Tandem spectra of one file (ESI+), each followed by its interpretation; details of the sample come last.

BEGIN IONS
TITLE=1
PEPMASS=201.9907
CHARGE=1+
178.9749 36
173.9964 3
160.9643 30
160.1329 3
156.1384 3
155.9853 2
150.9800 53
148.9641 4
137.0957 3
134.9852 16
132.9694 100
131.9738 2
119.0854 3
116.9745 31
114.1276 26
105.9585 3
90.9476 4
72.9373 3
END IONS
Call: Reads as inorganic or metal-containing ion. Retention 289 s.

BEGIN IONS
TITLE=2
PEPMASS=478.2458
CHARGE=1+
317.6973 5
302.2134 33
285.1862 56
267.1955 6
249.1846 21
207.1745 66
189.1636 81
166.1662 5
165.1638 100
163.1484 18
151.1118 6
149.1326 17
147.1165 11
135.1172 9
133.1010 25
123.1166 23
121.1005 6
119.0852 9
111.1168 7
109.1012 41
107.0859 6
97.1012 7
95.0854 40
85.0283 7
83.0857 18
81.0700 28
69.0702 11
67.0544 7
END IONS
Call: Neutral losses: C6H8O6 to 302.2134. Tentative composition C25H36NO8+. Another ion of the same compound would help confirm this. Retention 291 s.

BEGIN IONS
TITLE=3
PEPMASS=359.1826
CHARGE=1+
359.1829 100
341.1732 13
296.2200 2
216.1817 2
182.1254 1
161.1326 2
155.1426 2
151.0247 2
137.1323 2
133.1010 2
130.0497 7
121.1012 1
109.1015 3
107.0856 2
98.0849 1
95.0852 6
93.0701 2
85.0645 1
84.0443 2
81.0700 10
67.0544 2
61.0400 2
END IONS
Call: Neutral losses: H2O to 341.1732. Main product ions: 341.1732 C19H26NaO4+, 137.1323 C10H17+, 109.1015 C8H13+, 95.0852 C7H11+, 93.0701 C7H9+, 81.0700 C6H9+. C19H28NaO5+; most likely C19H28O5 as [M+Na]+. No structure assigned. Retention 295 s.

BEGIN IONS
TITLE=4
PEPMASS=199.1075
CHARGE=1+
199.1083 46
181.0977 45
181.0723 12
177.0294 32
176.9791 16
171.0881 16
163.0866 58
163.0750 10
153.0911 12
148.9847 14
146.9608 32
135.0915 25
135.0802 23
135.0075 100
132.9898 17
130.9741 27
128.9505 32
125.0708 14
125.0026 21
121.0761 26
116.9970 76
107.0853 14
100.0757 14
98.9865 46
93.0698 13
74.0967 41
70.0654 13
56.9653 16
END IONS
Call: Neutral losses: H2O to 181.0977, 2 H2O to 163.0866, CH2O2 + H2O to 135.0915, C5H7NO3 to 70.0654. Composition C9H15N2O3+; not identified further. Another ion of the same compound would help confirm this. Much of the strong signal is not assigned to this ion. Retention 292 s.

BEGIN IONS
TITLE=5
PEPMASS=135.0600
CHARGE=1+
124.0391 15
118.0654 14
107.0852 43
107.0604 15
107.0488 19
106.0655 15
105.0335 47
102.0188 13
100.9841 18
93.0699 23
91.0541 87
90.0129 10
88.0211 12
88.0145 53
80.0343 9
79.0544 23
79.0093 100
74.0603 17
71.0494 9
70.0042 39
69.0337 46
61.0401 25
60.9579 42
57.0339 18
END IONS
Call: Low-mass fragments fit 74.0603 C3H8NO+, 71.0494 C4H7O+, 57.0339 C3H5O+. Retention 289 s.

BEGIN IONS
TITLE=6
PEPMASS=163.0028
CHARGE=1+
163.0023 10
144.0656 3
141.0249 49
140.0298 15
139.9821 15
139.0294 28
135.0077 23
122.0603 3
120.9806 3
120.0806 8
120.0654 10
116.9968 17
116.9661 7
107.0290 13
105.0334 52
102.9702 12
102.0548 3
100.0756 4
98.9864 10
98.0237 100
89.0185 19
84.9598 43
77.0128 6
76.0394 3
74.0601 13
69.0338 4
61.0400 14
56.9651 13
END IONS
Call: Neutral losses: CO to 135.0077, CH2O2 to 116.9968. Low-mass fragments fit 98.0237 C4H4NO2+. Retention 292 s.

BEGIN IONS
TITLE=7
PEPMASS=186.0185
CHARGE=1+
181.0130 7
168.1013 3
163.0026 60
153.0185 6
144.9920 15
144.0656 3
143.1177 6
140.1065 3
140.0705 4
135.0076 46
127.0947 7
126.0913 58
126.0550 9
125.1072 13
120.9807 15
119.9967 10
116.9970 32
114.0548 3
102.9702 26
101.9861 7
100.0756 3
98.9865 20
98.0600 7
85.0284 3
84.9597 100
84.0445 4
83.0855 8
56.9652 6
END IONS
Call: Not annotated. Retention 292 s.

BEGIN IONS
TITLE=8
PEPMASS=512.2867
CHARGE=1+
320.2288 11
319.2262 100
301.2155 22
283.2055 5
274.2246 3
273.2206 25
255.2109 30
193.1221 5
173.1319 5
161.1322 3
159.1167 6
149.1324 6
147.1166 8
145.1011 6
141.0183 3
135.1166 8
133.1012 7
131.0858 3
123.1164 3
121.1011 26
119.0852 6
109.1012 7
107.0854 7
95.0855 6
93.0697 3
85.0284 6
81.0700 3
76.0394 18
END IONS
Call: Assigned ions: 319.2262 C20H31O3+, 255.2109 C19H27+. C26H42NO9+; most likely C26H38O9 as [M+NH4]+. No structure assigned. Retention 286 s.

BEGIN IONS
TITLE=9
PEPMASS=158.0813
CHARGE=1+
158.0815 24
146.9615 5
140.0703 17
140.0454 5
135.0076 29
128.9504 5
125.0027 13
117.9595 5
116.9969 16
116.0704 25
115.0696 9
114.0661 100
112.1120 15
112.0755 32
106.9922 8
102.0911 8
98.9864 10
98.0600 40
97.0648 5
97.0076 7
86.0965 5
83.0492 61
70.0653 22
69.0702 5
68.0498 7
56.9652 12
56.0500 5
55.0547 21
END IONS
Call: Neutral losses: C2H2O to 116.0704, CH2O2 to 112.0755, C2H4O2 to 98.0600, C2H5NO2 to 83.0492. Peaks explained: 112.0755 C6H10NO+, 98.0600 C5H8NO+, 83.0492 C5H7O+. C7H12NO3+; most likely C7H11NO3 as [M+H]+. No structure assigned. Retention 292 s.

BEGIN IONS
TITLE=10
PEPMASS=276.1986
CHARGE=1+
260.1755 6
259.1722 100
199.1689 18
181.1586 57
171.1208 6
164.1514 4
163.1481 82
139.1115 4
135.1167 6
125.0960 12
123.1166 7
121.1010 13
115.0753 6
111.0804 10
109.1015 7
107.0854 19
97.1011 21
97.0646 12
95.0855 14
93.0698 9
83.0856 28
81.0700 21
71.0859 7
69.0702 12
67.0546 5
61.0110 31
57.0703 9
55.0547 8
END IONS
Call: Neutral losses: NH3 to 259.1722. Low-mass fragments fit 97.1011 C7H13+, 83.0856 C6H11+, 69.0702 C5H9+, 57.0703 C4H9+, 55.0547 C4H7+. Tentative formulas, best first: C14H30NO2S+, score 0.89. The first would be C14H29NO2S as [M+H]+. Retention 287 s.

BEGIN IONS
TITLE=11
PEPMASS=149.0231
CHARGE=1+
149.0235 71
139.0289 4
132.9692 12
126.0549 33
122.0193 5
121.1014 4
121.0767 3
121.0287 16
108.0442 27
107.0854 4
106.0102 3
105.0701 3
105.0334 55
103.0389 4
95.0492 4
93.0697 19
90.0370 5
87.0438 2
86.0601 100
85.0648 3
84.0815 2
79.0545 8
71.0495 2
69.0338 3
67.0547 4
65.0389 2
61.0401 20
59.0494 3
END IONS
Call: Neutral losses: CO to 121.0287, CO2 to 105.0334. Tentative composition C8H5O3+. This scan alone may not settle the call. Retention 294 s.

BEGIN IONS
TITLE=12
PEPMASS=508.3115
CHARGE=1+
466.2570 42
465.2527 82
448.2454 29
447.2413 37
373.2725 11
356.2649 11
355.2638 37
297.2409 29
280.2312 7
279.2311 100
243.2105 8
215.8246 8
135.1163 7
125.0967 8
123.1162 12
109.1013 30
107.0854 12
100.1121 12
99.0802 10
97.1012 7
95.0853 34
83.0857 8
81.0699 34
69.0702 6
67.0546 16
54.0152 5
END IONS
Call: C24H46NO10+; most likely C24H42O10 as [M+NH4]+. No structure assigned. Class: Fatty Acyls. This scan alone may not settle the call. Retention 296 s.
Possible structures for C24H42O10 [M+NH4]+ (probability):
- 12-Hydroxy-13-O-glucuronoside-octadec-9Z-enoate, CCCCCC(O)C(CC=CCCCCCCCC(=O)O)OC1OC(C(=O)O)C(O)C(O)C1O: 0.09
- 12-O-Glucuronoside-13-hydroxyoctadec-9Z-enoate, CCCCCC(OC1OC(C(=O)O)C(O)C(O)C1O)C(O)CC=CCCCCCCCC(=O)O: 0.09
- 9-Hydroxy-10-O-glucuronoside-12Z-octadecenoate, CCCCCC=CCC(OC1OC(C(=O)O)C(O)C(O)C1O)C(O)CCCCCCCC(=O)O: 0.05
- 10-Hydroxy-octadec-12Z-enoate-9-glucuronide, CCCCCC=CCC(O)C(CCCCCCCC(=O)O)OC1OC(C(=O)O)C(O)C(O)C1O: 0.04
- other: 0.73

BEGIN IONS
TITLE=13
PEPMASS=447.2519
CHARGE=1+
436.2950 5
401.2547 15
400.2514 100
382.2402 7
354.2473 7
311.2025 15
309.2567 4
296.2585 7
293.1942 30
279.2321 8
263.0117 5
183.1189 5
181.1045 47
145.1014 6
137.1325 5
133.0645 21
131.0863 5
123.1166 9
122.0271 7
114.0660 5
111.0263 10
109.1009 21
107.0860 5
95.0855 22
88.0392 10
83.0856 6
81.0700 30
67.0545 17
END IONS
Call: Assigned ions: 181.1045 C11H17S+, 81.0700 C6H9+. C21H39N2O6S+; most likely C21H38N2O6S as [M+H]+. No structure assigned. Retention 293 s.
Possible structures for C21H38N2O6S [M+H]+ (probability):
- 10-cys-9-nitro-octadecenoic acid, CCCCCCC=CC(SCC(N)C(=O)O)C(CCCCCCCC(=O)O)[N+](=O)[O-]: 0.15
- 12-cys-9-nitro-octadecenoic acid, CCCCCCC(CC=C(CCCCCCCC(=O)O)[N+](=O)[O-])SCC(N)C(=O)O: 0.09
- 9-Cys-12-nitro-octadecenoic acid, CCCCCCC(=CCC(CCCCCCCC(=O)O)SCC(N)C(=O)O)[N+](=O)[O-]: 0.07
- 11-cys-12-nitro-octadecenoic acid, CCCCCCC(C(C=CCCCCCCCC(=O)O)SCC(N)C(=O)O)[N+](=O)[O-]: 0.05
- other: 0.64

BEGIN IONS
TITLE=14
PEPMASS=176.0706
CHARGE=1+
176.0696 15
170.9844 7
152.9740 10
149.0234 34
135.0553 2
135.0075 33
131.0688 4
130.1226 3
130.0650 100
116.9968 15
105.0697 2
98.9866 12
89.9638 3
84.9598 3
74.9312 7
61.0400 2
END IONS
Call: Neutral losses: CH2O2 to 130.0650, C3H9N to 116.9968. Tentatively Indole-3-acetic acid, O=C(O)Cc1c[nH]c2ccccc12 (C10H9NO2, [M+H]+). Retention 294 s.
Possible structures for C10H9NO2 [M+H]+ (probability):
- Indole-3-acetic acid, O=C(O)Cc1c[nH]c2ccccc12: 0.54
- other: 0.46

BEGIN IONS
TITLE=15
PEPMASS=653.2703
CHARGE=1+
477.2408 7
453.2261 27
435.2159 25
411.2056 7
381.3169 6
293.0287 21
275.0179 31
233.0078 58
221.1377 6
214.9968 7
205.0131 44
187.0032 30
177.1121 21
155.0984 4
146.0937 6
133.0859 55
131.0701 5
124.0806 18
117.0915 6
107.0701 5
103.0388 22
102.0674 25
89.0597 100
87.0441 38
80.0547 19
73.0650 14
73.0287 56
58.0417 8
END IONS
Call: Low-mass fragments fit 133.0859 C6H13O3+, 103.0388 C4H7O3+, 89.0597 C4H9O2+, 87.0441 C4H7O2+, 73.0287 C3H5O2+. Commonly read as 133.0859 (polyethylene glycol unit), 89.0597 (polyethylene glycol unit), though other structures fit. Tentative formulas, best first: C37H42NaO9+, score 0.10. Retention 287 s.

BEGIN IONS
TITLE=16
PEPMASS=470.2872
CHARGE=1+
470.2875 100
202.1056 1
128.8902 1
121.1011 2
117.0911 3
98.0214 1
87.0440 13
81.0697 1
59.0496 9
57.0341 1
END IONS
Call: C26H41NNaO5+; most likely C26H41NO5 as [M+Na]+. No structure assigned. Class: Steroids and steroid derivatives. Another ion of the same compound would help confirm this. Retention 289 s.

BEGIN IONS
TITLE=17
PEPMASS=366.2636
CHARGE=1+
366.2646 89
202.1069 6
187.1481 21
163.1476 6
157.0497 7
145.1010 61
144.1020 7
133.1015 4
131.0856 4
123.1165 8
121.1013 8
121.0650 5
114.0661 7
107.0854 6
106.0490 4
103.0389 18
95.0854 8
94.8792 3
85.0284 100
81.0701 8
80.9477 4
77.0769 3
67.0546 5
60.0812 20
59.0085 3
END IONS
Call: Fragments: 145.1010 C11H13+, 85.0284 C4H5O2+. Probably CAR 14:3, C21H35NO4, as [M+H]+. Retention 295 s.

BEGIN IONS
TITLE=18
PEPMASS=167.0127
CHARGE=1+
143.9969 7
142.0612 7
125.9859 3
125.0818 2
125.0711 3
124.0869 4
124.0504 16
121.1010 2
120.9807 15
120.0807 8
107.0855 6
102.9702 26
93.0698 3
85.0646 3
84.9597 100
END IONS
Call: Reads as inorganic or metal-containing ion. This scan alone may not settle the call. Retention 293 s.

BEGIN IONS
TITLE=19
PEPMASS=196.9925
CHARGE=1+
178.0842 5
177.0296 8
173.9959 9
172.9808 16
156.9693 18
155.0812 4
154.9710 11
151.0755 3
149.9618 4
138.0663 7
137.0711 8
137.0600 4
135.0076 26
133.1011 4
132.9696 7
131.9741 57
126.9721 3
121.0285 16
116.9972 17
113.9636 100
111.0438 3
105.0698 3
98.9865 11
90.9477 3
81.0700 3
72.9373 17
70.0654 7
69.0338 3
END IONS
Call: Reads as inorganic or metal-containing ion. Retention 294 s.

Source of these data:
Organism: Homo sapiens
Acquired on: Q Exactive
Preparation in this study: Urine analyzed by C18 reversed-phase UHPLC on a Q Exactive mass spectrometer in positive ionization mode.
Method: C18 RP-UHPLC positive mode, Q Exactive
Clinical group: type 1 diabetes
Material: urine
Study: SEED Grants - - Urine
